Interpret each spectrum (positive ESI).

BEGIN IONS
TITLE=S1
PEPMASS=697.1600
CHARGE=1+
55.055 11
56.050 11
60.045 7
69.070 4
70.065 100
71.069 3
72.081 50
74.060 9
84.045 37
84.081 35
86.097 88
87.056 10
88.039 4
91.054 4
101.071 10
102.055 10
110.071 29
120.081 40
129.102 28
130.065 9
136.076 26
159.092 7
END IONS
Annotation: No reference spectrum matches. Formula candidates: C24H34N4O18P+, score 0.11. Low-mass fragments fit 159.092 C10H11N2+, 136.076 C8H10NO+, 130.065 C9H8N+, 129.102 C6H13N2O+, 120.081 C8H10N+, 110.071 C5H8N3+, 102.055 C4H8NO2+, 101.071 C4H9N2O+, 87.056 C3H7N2O+, 86.097 C5H12N+, 84.081 C5H10N+, 84.045 C4H6NO+, 74.060 C3H8NO+, 72.081 C4H10N+, 70.065 C4H8N+, 60.045 C2H6NO+, 56.050 C3H6N+, 55.055 C4H7+. It comes off at 4.7 min.

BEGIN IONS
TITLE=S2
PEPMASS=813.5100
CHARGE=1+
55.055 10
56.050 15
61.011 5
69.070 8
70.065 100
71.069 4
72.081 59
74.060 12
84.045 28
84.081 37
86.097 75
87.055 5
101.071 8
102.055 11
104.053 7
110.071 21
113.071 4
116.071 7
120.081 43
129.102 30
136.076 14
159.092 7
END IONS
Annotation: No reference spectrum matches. Formula: undetermined. Low-mass fragments fit 159.092 C10H11N2+, 136.076 C8H10NO+, 129.102 C6H13N2O+, 120.081 C8H10N+, 116.071 C5H10NO2+, 110.071 C5H8N3+, 102.055 C4H8NO2+, 101.071 C4H9N2O+, 87.055 C3H7N2O+, 86.097 C5H12N+, 84.081 C5H10N+, 84.045 C4H6NO+, 74.060 C3H8NO+, 72.081 C4H10N+, 70.065 C4H8N+, 69.070 C5H9+, 56.050 C3H6N+, 55.055 C4H7+. It comes off at 4.9 min.

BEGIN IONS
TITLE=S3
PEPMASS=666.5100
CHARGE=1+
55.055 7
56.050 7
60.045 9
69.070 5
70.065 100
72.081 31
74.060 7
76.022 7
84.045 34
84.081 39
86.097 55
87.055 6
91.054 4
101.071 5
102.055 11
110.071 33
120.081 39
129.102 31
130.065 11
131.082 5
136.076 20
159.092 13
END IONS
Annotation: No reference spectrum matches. Formula: undetermined. Low-mass fragments fit 159.092 C10H11N2+, 136.076 C8H10NO+, 131.082 C5H11N2O2+, 130.065 C9H8N+, 129.102 C6H13N2O+, 120.081 C8H10N+, 110.071 C5H8N3+, 102.055 C4H8NO2+, 101.071 C4H9N2O+, 87.055 C3H7N2O+, 86.097 C5H12N+, 84.081 C5H10N+, 84.045 C4H6NO+, 74.060 C3H8NO+, 72.081 C4H10N+, 70.065 C4H8N+, 69.070 C5H9+, 60.045 C2H6NO+, 56.050 C3H6N+, 55.055 C4H7+. It comes off at 4.5 min.

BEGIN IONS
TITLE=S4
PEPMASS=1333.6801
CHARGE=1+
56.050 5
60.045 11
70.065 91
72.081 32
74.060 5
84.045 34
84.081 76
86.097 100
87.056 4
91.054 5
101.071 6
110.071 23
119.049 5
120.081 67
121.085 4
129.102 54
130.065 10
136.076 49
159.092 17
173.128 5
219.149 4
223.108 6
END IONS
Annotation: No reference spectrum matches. Formula: undetermined. Low-mass fragments fit 159.092 C10H11N2+, 136.076 C8H10NO+, 130.065 C9H8N+, 129.102 C6H13N2O+, 120.081 C8H10N+, 110.071 C5H8N3+, 101.071 C4H9N2O+, 86.097 C5H12N+, 84.081 C5H10N+, 84.045 C4H6NO+, 74.060 C3H8NO+, 72.081 C4H10N+, 70.065 C4H8N+, 60.045 C2H6NO+, 56.050 C3H6N+. It comes off at 4.7 min.

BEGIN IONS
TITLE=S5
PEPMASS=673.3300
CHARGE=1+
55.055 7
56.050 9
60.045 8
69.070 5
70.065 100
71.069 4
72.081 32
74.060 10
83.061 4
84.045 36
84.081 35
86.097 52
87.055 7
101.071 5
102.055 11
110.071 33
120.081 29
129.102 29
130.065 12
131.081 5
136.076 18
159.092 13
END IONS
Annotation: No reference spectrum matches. Formula: undetermined. Low-mass fragments fit 159.092 C10H11N2+, 136.076 C8H10NO+, 131.081 C5H11N2O2+, 130.065 C9H8N+, 129.102 C6H13N2O+, 120.081 C8H10N+, 110.071 C5H8N3+, 102.055 C4H8NO2+, 87.055 C3H7N2O+, 86.097 C5H12N+, 84.081 C5H10N+, 84.045 C4H6NO+, 74.060 C3H8NO+, 72.081 C4H10N+, 70.065 C4H8N+, 60.045 C2H6NO+, 56.050 C3H6N+, 55.055 C4H7+. It comes off at 4.4 min.

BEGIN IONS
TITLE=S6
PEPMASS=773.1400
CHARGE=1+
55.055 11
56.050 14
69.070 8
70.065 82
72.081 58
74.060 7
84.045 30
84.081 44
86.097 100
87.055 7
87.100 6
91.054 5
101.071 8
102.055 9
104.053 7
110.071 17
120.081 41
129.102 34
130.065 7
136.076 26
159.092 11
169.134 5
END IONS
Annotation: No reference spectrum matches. Formula: undetermined. Low-mass fragments fit 169.134 C9H17N2O+, 159.092 C10H11N2+, 136.076 C8H10NO+, 130.065 C9H8N+, 129.102 C6H13N2O+, 120.081 C8H10N+, 110.071 C5H8N3+, 102.055 C4H8NO2+, 101.071 C4H9N2O+, 87.055 C3H7N2O+, 86.097 C5H12N+, 84.081 C5H10N+, 84.045 C4H6NO+, 74.060 C3H8NO+, 72.081 C4H10N+, 70.065 C4H8N+, 69.070 C5H9+, 56.050 C3H6N+, 55.055 C4H7+. It comes off at 4.7 min.

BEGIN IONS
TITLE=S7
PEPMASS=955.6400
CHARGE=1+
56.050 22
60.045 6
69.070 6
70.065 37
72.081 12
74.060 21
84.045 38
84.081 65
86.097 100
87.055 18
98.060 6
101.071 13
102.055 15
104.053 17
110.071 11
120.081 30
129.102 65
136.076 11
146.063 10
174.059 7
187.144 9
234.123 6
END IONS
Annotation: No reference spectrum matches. Formula: undetermined. Low-mass fragments fit 136.076 C8H10NO+, 129.102 C6H13N2O+, 120.081 C8H10N+, 110.071 C5H8N3+, 102.055 C4H8NO2+, 101.071 C4H9N2O+, 98.060 C5H8NO+, 87.055 C3H7N2O+, 86.097 C5H12N+, 84.081 C5H10N+, 84.045 C4H6NO+, 74.060 C3H8NO+, 72.081 C4H10N+, 70.065 C4H8N+, 69.070 C5H9+, 60.045 C2H6NO+, 56.050 C3H6N+. It comes off at 4.0 min.

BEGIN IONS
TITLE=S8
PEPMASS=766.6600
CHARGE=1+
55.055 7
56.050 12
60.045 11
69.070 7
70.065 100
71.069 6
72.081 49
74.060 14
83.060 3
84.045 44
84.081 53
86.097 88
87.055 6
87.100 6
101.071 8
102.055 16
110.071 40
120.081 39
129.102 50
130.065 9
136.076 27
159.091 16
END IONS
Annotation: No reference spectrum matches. Formula: undetermined. Low-mass fragments fit 159.091 C10H11N2+, 136.076 C8H10NO+, 130.065 C9H8N+, 129.102 C6H13N2O+, 120.081 C8H10N+, 110.071 C5H8N3+, 102.055 C4H8NO2+, 101.071 C4H9N2O+, 87.055 C3H7N2O+, 86.097 C5H12N+, 84.081 C5H10N+, 84.045 C4H6NO+, 74.060 C3H8NO+, 72.081 C4H10N+, 70.065 C4H8N+, 69.070 C5H9+, 60.045 C2H6NO+, 56.050 C3H6N+, 55.055 C4H7+. It comes off at 4.4 min.

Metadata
Sample origin: Mus musculus
Mass spectrometer: Q Exactive
Preparation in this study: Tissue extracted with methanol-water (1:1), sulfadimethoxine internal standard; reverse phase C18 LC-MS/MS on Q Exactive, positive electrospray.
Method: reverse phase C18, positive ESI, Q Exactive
Material: liver
Extract: methanol-water (1:1)
Study: ABX 3D Mouse Plates 1-16
